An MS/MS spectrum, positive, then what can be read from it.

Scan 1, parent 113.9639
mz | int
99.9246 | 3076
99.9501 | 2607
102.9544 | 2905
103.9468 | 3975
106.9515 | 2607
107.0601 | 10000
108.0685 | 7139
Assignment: Likely inorganic or metal-containing ion. This scan alone may not settle the call. Estimated probability 0.78. Elutes at 746 s.

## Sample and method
Instrument: maXis
Sample metadata: method: C18 reversed phase LC, maXis Q-TOF, ESI positive; run type: blank
Title: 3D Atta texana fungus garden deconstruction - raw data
Keywords: Atta texana, Fungus-growing Atta texana
MassIVE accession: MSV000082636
